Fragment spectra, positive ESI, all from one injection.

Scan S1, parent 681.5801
70.065 | 0.18 (C4H8N+)
115.088 | 1.00 (C5H11N2O+)
116.072 | 0.21 (C5H10NO2+)
133.099 | 0.07 (C5H13N2O2+)
333.289 | 0.05
351.302 | 0.10 (C21H39N2O2+)
352.285 | 0.13 (C21H38NO3+)
369.313 | 0.08
681.577 | 0.86 (precursor)
Assignment: [M+H]+ of C40H76N2O6; a weak lead is CCCCCCCCCCCCCC(CC(=O)NC(CCCN)C(=O)O)OC(=O)CC(O)CCCCCCCC1CC1CCCCCC or something close to it. Likely class: Carboxylic acids and derivatives. Retention time: 940 s.
Chance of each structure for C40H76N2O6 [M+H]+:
  CCCCCCCCCCCCCC(CC(=O)NC(CCCN)C(=O)O)OC(=O)C(O)CCCCCCCCC1CC1CCCCCC 30%
  CCCCCCCCCCCCCC(CC(=O)NC(CCCN)C(=O)O)OC(=O)CC(O)CCCCCCCC1CC1CCCCCC 30%
  none of these 40%

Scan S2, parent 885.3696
91.054 | 0.17 (C7H7+)
119.086 | 1.00 (C9H11+)
120.090 | 0.09
377.055 | 0.08
455.105 | 0.04
571.164 | 0.05
649.213 | 0.07
689.240 | 0.09
767.292 | 0.07
807.321 | 0.09 (C47H53O8P2+)
885.367 | 0.89 (precursor)
Assignment: Ion formula probably C53H59O8P2+. This scan alone may not settle the call. Retention time: 1081 s.
Chance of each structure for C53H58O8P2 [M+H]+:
  CC(C)(c1ccccc1)c1ccc(OP2(=O)OCC3(CO2)COP(=O)(Oc2ccc(C(C)(C)c4ccccc4)cc2C(C)(C)c2ccccc2)OC3)c(C(C)(C)c2ccccc2)c1 36%
  none of these 64%

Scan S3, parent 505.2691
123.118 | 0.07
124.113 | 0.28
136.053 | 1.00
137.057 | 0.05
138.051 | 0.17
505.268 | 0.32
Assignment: By mass alone: 124.113 C8H14N+, 123.118 C9H15+. Retention time: 898 s.

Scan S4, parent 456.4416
81.069 | 0.13 (C6H9+)
83.085 | 0.05 (C6H11+)
95.086 | 0.16 (C7H11+)
97.102 | 0.04 (C7H13+)
109.102 | 0.08 (C8H13+)
366.411 | 0.07 (C25H52N+)
378.411 | 0.36 (C26H52N+)
379.415 | 0.09
396.421 | 0.17 (C26H54NO+)
420.421 | 0.10 (C28H54NO+)
438.431 | 1.00 (C28H56NO2+)
439.435 | 0.28
456.442 | 0.38 (precursor)
Assignment: Likely the lipid Cer 28:0;O2 (C28H57NO3, [M+H]+). Retention time: 1159 s.

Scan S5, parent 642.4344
105.070 | 1.00 (C8H9+)
106.074 | 0.08
111.045 | 0.04 (C6H7O2+)
121.067 | 0.05 (C8H9O+)
129.056 | 0.07 (C6H9O3+)
505.351 | 0.05 (C30H49O6+)
625.409 | 0.29 (C38H57O7+)
626.414 | 0.10
Assignment: Ion formula probably C38H60NO7+. Retention time: 1143 s.
Chance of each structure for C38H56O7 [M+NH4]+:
  CCCCCCCCCCCCCCCC(=O)OCC(O)C1OC(c2ccc(C)cc2)OC2COC(c3ccc(C)cc3)OC21 (in silico) 16%
  none of these 84%

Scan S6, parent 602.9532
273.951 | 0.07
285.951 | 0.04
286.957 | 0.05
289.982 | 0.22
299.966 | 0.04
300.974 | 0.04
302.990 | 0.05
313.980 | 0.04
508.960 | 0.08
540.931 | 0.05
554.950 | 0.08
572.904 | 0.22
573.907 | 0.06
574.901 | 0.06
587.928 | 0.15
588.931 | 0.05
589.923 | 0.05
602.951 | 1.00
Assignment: Likely inorganic or metal-containing ion. Retention time: 893 s.

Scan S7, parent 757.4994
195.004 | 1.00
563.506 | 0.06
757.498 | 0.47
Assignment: Likely formula C39H75O10P ([M+Na]+, ion C39H75NaO10P+). Retention time: 1300 s.

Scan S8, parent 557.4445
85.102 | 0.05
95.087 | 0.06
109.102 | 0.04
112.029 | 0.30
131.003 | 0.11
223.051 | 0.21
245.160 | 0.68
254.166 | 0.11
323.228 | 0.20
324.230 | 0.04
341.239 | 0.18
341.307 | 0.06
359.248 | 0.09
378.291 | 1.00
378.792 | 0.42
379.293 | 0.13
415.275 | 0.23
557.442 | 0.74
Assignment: By mass alone: 95.087 C7H11+, 85.102 C6H13+. Retention time: 980 s.

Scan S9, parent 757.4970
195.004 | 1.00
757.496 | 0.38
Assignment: Likely formula C39H75O10P ([M+Na]+, ion C39H75NaO10P+). Retention time: 1266 s.

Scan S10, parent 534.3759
81.069 | 0.08
95.085 | 0.04
123.117 | 0.18 (C9H15+)
365.267 | 0.13
487.374 | 0.06
534.376 | 1.00 (precursor)
Assignment: Ion formula probably C29H53NNaO6+. Retention time: 1197 s.

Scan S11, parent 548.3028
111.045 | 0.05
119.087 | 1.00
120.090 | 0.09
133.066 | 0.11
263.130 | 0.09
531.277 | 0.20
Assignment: Formula candidates: C28H47NNaO6S+ (score 0.19, explains 100%); C28H42N3O8+ (score 0.12, explains 100%). Mass differences fit NH3 to 531.277. Retention time: 933 s.

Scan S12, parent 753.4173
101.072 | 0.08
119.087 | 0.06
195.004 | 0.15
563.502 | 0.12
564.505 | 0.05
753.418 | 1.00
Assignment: Likely siloxane background ion. This scan alone may not settle the call. Retention time: 1166 s.

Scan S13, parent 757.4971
176.993 | 0.05 (C3H7NaO5P+)
195.004 | 1.00
757.500 | 0.52 (precursor)
Assignment: Likely formula C39H75O10P ([M+Na]+, ion C39H75NaO10P+). Retention time: 1252 s.

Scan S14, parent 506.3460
81.069 | 0.16
95.087 | 0.04 (C7H11+)
123.118 | 0.26 (C9H15+)
337.236 | 0.16
338.243 | 0.04
459.345 | 0.09
506.346 | 1.00 (precursor)
Assignment: Ion formula probably C27H49NNaO6+. Retention time: 1152 s.

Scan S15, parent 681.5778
70.064 | 0.23 (C4H8N+)
115.087 | 1.00 (C5H11N2O+)
116.072 | 0.24 (C5H10NO2+)
133.098 | 0.08 (C5H13N2O2+)
159.078 | 0.04 (C6H11N2O3+)
333.291 | 0.07 (C21H37N2O+)
351.301 | 0.09 (C21H39N2O2+)
352.287 | 0.15 (C21H38NO3+)
369.312 | 0.05 (C21H41N2O3+)
681.576 | 0.78 (precursor)
Assignment: [M+H]+ of C40H76N2O6; a weak lead is CCCCCCCCCCCCCC(CC(=O)NC(CCCN)C(=O)O)OC(=O)CC(O)CCCCCCCC1CC1CCCCCC or something close to it. Retention time: 990 s.
Chance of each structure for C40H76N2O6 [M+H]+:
  CCCCCCCCCCCCCC(CC(=O)NC(CCCN)C(=O)O)OC(=O)C(O)CCCCCCCCC1CC1CCCCCC 30%
  CCCCCCCCCCCCCC(CC(=O)NC(CCCN)C(=O)O)OC(=O)CC(O)CCCCCCCC1CC1CCCCCC 30%
  none of these 40%

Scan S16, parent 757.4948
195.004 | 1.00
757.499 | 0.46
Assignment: Likely formula C39H75O10P ([M+Na]+, ion C39H75NaO10P+). Retention time: 1194 s.

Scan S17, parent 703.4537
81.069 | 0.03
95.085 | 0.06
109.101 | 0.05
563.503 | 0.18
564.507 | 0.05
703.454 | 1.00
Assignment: Ion formula probably C42H64NaO7+. This scan alone may not settle the call. Retention time: 1204 s.

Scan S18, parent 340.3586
88.076 | 0.14 (C4H10NO+)
102.092 | 0.13 (C5H12NO+)
116.107 | 0.03 (C6H14NO+)
340.358 | 1.00 (precursor)
Assignment: [M+H]+ of C22H45NO; a weak lead is Docosanamide, CCCCCCCCCCCCCCCCCCCCCC(N)=O or something close to it. Retention time: 1149 s.
Chance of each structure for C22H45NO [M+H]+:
  Docosanamide, CCCCCCCCCCCCCCCCCCCCCC(N)=O 69%
  amylamine-C17:0, CCCCCCCCCCCCCCCCC(=O)NCCCCC 3%
  none of these 28%

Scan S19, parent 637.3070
83.049 | 0.04 (C5H7O+)
147.119 | 0.18 (C11H15+)
163.018 | 0.03
239.049 | 0.11
295.112 | 0.04
337.026 | 0.77
338.029 | 0.09
393.088 | 0.61 (C15H23O8P2+)
394.092 | 0.10
469.119 | 0.11 (C21H27O8P2+)
525.182 | 0.26 (C25H35O8P2+)
526.185 | 0.07
581.244 | 0.37 (C29H43O8P2+)
582.247 | 0.12
637.306 | 1.00 (precursor)
Assignment: Ion formula probably C33H51O8P2+. Retention time: 950 s.

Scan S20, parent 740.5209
81.070 | 0.05 (C6H9+)
83.085 | 0.06 (C6H11+)
95.086 | 0.10 (C7H11+)
97.102 | 0.05 (C7H13+)
109.102 | 0.07 (C8H13+)
120.967 | 0.67
121.102 | 0.04 (C9H13+)
135.117 | 0.04 (C10H15+)
178.026 | 0.14
239.238 | 0.09 (C16H31O+)
427.223 | 0.05 (C20H37NaO6P+)
433.234 | 0.04
563.504 | 0.42
564.507 | 0.18
585.485 | 0.17
586.489 | 0.08
683.460 | 0.06 (C36H69NaO8P+)
740.518 | 1.00 (precursor)
Assignment: Ion formula C39H76NNaO8P+; adduct and structure open. Retention time: 1045 s.

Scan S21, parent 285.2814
71.085 | 0.07 (C5H11+)
81.070 | 0.07 (C6H9+)
83.049 | 0.04 (C5H7O+)
83.087 | 0.09 (C6H11+)
85.101 | 0.07 (C6H13+)
89.060 | 0.15
95.086 | 0.06 (C7H11+)
97.065 | 0.04 (C6H9O+)
97.101 | 0.07 (C7H13+)
103.076 | 0.13 (C5H11O2+)
117.092 | 0.05 (C6H13O2+)
187.172 | 0.04 (C11H23O2+)
201.187 | 0.04 (C12H25O2+)
285.281 | 1.00 (precursor)
Assignment: [M+H]+ of C18H36O2; a weak lead is stearic acid, CCCCCCCCCCCCCCCCCC(=O)O or something close to it. Likely class: Fatty Acyls. Retention time: 1043 s.
Chance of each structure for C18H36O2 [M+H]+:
  stearic acid, CCCCCCCCCCCCCCCCCC(=O)O 55%
  7,15-dimethylhexadecanoic acid, CC(C)CCCCCCCC(C)CCCCCC(=O)O 3%
  10,15-dimethylhexadecanoic acid, CC(C)CCCCC(C)CCCCCCCCC(=O)O 3%
  none of these 39%

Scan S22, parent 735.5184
245.161 | 0.18
378.291 | 0.21
378.792 | 0.08
381.299 | 1.00 (C23H41O4+)
382.303 | 0.11
415.275 | 0.04 (C22H39O7+)
557.443 | 0.21 (C32H61O7+)
557.945 | 0.13
558.447 | 0.05
563.503 | 0.14
564.506 | 0.06
Assignment: Ion formula probably C39H76O10P+. Retention time: 979 s.

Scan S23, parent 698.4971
119.086 | 1.00 (C9H11+)
120.090 | 0.09
129.055 | 0.05 (C6H9O3+)
681.472 | 0.23 (C42H65O7+)
682.476 | 0.10
Assignment: Likely formula C42H64O7 ([M+NH4]+, ion C42H68NO7+). Retention time: 1216 s.
Chance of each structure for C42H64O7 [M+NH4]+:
  CCCCCCCCCCCCCCCCCC(=O)OCC(O)C1OC(c2ccc(C)c(C)c2)OC2COC(c3ccc(C)c(C)c3)OC21 33%
  none of these 67%

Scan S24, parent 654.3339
147.118 | 0.11 (C11H15+)
239.048 | 0.07
337.026 | 0.24
393.089 | 0.34 (C15H23O8P2+)
394.092 | 0.06
469.118 | 0.05 (C21H27O8P2+)
525.181 | 0.21 (C25H35O8P2+)
526.185 | 0.09
581.243 | 0.42 (C29H43O8P2+)
582.247 | 0.12
637.305 | 1.00 (C33H51O8P2+)
638.309 | 0.35
639.311 | 0.07
Assignment: Ion formula probably C33H54NO8P2+. This scan alone may not settle the call. Retention time: 951 s.

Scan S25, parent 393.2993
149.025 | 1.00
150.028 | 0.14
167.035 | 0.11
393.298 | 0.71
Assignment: Likely formula C22H42O4 ([M+Na]+, ion C22H42NaO4+). Retention time: 1078 s.

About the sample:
Source: Burkholderia
MS platform: impact
Sample metadata: strain: Burkholderia cenocepacia J2315; time: 24 h; medium: LB; extract: ethyl acetate
Study: Burkholderia trimethoprim LB
